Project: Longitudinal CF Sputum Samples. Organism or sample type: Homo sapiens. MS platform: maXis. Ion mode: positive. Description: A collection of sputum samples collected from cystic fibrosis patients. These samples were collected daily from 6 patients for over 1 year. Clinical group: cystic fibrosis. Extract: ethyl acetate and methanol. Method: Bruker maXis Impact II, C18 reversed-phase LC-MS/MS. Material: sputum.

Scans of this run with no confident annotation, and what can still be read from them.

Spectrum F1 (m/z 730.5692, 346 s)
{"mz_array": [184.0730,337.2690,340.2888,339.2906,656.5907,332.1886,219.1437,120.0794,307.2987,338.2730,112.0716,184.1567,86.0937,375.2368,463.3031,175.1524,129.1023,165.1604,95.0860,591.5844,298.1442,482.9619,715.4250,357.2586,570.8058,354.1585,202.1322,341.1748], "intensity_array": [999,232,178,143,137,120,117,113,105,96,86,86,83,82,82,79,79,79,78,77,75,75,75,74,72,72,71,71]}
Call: Ion formula probably C41H81NO7P+.
Peak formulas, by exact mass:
m/z 95.0860 C7H11+
m/z 120.0794 C8H10N+
m/z 307.2987 C21H39O+
m/z 357.2586 C27H33+

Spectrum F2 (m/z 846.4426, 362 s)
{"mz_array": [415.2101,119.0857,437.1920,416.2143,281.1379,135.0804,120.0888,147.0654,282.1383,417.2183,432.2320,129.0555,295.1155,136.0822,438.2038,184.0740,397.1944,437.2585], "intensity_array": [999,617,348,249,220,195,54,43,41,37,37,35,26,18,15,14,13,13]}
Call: [2M+NH4]+ of C24H30O6; a weak lead is Austinoneol, C=C1C2(C)CC3=C(C)C4(C=CC(=O)OC4(C)C)CCC3(C)C1(C(=O)OC)C(=O)C2O or something close to it. Another ion of the same compound would help confirm this.
Peak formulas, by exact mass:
m/z 119.0857 C9H11+
m/z 135.0804 C9H11O+
m/z 147.0654 C6H11O4+
m/z 281.1379 C15H21O5+
m/z 415.2101 C24H31O6+

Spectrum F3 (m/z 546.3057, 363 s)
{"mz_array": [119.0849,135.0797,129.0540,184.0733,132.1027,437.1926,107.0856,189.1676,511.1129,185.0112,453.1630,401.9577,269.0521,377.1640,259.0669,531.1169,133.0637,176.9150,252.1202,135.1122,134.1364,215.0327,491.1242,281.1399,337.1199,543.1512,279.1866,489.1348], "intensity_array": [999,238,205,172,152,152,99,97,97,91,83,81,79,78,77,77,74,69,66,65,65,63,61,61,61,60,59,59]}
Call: By mass alone: 132.1027 C6H14NO2+, 107.0856 C8H11+. No formula scored well. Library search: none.

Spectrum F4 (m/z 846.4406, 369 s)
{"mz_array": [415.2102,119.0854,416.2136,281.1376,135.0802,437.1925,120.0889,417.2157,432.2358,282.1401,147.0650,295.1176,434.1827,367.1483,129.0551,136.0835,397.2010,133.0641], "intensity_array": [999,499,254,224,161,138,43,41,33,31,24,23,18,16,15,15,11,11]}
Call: Ion formula probably C48H64NO12+. Another ion of the same compound would help confirm this.
Peak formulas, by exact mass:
m/z 119.0854 C9H11+
m/z 135.0802 C9H11O+
m/z 281.1376 C15H21O5+
m/z 415.2102 C24H31O6+

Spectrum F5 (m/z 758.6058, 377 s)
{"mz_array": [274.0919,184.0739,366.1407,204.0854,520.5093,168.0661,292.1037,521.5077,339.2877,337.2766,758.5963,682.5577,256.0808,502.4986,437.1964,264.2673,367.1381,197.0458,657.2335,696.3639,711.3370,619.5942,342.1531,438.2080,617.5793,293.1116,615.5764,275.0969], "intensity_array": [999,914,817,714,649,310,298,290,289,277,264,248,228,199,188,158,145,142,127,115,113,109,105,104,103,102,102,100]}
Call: Ion formula probably C43H85NO7P+.

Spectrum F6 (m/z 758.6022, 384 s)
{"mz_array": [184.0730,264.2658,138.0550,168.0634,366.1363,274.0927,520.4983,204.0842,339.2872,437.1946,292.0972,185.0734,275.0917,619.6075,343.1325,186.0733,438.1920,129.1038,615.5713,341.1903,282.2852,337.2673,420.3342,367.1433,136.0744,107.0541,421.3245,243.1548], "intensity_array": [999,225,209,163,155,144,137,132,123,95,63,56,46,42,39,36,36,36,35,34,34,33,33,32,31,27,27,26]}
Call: Ion formula probably C43H85NO7P+.
Peak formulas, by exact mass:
m/z 138.0550 C7H8NO2+
m/z 264.2658 C18H34N+
m/z 339.2872 C21H39O3+

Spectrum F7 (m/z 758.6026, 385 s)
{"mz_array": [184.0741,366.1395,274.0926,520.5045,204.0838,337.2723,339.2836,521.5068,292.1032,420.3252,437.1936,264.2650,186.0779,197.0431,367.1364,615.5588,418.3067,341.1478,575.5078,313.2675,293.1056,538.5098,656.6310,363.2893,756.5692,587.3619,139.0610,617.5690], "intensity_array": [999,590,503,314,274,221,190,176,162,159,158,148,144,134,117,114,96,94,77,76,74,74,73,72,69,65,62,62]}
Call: Ion formula probably C43H85NO7P+.

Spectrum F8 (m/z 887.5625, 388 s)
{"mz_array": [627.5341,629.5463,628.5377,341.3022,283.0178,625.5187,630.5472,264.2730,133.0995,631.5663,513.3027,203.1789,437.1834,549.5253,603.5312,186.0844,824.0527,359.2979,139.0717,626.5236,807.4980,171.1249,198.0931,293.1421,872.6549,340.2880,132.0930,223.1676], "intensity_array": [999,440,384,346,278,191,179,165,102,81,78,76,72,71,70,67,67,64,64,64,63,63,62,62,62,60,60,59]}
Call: Probably PI 38:4, C47H83O13P, as [M+H]+.
Peak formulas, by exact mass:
m/z 133.0995 C10H13+
m/z 203.1789 C15H23+
m/z 223.1676 C14H23O2+
m/z 341.3022 C21H41O3+
m/z 513.3027 C27H45O9+
m/z 549.5253 C36H69O3+
m/z 603.5312 C39H71O4+
m/z 627.5341 C41H71O4+
m/z 631.5663 C41H75O4+
m/z 807.4980 C41H76O13P+ (loss of C6H8)

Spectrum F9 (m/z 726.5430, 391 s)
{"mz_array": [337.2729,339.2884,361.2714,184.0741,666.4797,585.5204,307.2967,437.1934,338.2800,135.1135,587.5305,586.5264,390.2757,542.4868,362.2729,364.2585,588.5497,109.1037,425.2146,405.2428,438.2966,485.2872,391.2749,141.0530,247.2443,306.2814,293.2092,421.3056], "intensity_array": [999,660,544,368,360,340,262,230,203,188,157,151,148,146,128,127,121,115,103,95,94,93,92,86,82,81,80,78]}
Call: Ion formula probably C41H77NO7P+. Likely class: Glycerophospholipids.
Peak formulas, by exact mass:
m/z 141.0530 C7H9O3+
m/z 293.2092 C18H29O3+
m/z 307.2967 C21H39O+
m/z 337.2729 C21H37O3+
m/z 338.2800 C17H41NO3P+
m/z 339.2884 C21H39O3+
m/z 361.2714 C23H37O3+
m/z 364.2585 C18H39NO4P+
m/z 421.3056 C22H46O5P+
m/z 438.2966 C21H45NO6P+
m/z 585.5204 C39H69O3+ (loss of C2H8NO4P)
m/z 666.4797 C38H69NO6P+ (loss of C3H8O)

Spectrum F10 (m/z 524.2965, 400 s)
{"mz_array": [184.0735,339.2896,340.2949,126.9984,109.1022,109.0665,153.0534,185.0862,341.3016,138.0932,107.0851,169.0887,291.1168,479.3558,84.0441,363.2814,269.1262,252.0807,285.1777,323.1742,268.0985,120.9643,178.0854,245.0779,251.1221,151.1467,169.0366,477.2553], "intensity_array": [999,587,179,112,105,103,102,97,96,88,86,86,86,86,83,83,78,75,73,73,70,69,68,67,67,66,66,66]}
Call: Tentatively the lipid LPS 18:1 (C24H46NO9P, [M+H]+).
Peak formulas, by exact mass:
m/z 84.0441 C4H6NO+
m/z 107.0851 C8H11+
m/z 109.1022 C8H13+
m/z 151.1467 C11H19+
m/z 153.0534 C8H9O3+
m/z 178.0854 C10H12NO2+
m/z 268.0985 C16H14NO3+
m/z 339.2896 C21H39O3+ (loss of C3H8NO6P)
m/z 341.3016 C21H41O3+ (loss of C3H6NO6P)

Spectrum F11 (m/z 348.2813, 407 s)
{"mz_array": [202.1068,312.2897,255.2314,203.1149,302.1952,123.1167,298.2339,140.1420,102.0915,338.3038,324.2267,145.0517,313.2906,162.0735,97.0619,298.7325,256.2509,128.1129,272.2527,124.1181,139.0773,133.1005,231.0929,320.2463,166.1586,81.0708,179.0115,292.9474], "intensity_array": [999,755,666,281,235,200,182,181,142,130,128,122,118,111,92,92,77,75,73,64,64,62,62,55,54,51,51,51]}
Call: By mass alone: 140.1420 C9H18N+, 123.1167 C9H15+, 81.0708 C6H9+. No formula scored well. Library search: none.

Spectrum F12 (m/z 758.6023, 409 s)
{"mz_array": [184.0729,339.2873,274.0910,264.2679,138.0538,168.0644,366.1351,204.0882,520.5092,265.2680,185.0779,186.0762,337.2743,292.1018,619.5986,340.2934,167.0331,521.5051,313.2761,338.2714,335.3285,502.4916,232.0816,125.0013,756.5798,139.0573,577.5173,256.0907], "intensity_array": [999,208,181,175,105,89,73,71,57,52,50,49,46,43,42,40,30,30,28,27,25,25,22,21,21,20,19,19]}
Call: Ion formula probably C43H85NO7P+. This scan alone may not settle the call.
Peak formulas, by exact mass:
m/z 138.0538 C7H8NO2+
m/z 168.0644 C8H10NO3+
m/z 264.2679 C18H34N+
m/z 337.2743 C21H37O3+
m/z 339.2873 C21H39O3+
m/z 520.5092 C34H66NO2+
m/z 619.5986 C41H79O3+ (loss of C2H6NO4P)

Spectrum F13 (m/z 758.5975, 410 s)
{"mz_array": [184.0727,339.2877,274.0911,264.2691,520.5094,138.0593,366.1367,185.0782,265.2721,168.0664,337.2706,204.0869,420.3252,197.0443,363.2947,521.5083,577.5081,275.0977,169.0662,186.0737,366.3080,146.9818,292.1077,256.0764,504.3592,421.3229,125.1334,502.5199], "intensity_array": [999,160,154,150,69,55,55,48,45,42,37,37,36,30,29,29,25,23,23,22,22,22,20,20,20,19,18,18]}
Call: Ion formula probably C43H85NO7P+.
Peak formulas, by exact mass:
m/z 168.0664 C8H10NO3+
m/z 264.2691 C18H34N+
m/z 339.2877 C21H39O3+
m/z 520.5094 C34H66NO2+

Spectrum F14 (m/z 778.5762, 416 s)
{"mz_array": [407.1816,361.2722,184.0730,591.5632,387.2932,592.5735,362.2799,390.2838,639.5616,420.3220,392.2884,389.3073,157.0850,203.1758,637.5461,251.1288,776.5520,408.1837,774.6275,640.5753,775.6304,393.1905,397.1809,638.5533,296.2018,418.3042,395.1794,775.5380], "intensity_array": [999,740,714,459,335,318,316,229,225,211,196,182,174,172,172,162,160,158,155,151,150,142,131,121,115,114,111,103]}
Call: Ion formula probably C45H81NO7P+. Likely class: Glycerophospholipids.
Peak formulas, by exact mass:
m/z 157.0850 C8H13O3+
m/z 251.1288 C14H19O4+
m/z 296.2018 C20H26NO+
m/z 361.2722 C23H37O3+
m/z 392.2884 C20H43NO4P+
m/z 418.3042 C22H45NO4P+

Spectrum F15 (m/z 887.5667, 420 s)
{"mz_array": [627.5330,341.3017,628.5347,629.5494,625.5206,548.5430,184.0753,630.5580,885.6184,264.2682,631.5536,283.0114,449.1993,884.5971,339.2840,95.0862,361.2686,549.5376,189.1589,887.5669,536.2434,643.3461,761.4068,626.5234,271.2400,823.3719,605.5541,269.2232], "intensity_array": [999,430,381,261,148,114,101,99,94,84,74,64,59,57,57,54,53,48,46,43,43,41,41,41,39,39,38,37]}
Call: Tentatively the lipid PI 38:4 (C47H83O13P, [M+H]+).
Peak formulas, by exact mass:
m/z 95.0862 C7H11+
m/z 341.3017 C21H41O3+
m/z 549.5376 C40H69+
m/z 627.5330 C41H71O4+
m/z 629.5494 C41H73O4+
m/z 643.3461 C29H56O13P+
m/z 887.5669 C47H84O13P+ precursor
